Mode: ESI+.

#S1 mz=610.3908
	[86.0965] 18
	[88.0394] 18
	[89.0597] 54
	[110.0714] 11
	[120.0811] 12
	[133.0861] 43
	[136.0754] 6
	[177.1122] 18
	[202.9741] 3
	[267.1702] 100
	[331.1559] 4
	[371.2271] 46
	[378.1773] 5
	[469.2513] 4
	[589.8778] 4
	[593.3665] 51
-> Tentative composition C26H58NO14+. The selected precursor is its M+2 isotope peak. Confidence 0.62. Observed at 215 s.

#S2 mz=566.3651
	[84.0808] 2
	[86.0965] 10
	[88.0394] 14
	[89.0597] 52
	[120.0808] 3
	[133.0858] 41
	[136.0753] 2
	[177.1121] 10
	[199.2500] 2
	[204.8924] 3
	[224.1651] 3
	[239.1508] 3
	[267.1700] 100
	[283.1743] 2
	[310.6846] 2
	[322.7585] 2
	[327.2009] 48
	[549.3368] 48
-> Formula candidates: C26H52N3O10+ (score 0.23, explains 89%). Small ions: 133.0858 C6H13O3+, 89.0597 C4H9O2+, 88.0394 C3H6NO2+, 86.0965 C5H12N+. Possible markers: 133.0858 (polyethylene glycol unit), 89.0597 (polyethylene glycol unit). Observed at 213 s.

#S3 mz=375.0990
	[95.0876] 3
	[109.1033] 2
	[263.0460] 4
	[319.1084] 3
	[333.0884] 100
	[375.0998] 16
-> Formula candidates: C20H20ClO5+ (score 0.09, explains 60%). Losses from the precursor: C2H2O to 333.0884. Observed at 395 s.

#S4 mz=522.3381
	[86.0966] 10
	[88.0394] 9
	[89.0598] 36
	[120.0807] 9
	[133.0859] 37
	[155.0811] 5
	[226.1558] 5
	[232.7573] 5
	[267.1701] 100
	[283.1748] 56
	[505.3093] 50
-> Small ions: 133.0859 C6H13O3+, 120.0807 C8H10N+, 89.0598 C4H9O2+, 88.0394 C3H6NO2+, 86.0966 C5H12N+. Possible markers: 133.0859 (polyethylene glycol unit), 89.0598 (polyethylene glycol unit). Observed at 212 s.

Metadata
Species: Homo sapiens
Mass spectrometer: Q Exactive
Clinical group: no disease reported
Material: tooth powder
Method: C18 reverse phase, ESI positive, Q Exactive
Extract: methanol-water (1:1)
Title: phase2 1000 teeth
Repository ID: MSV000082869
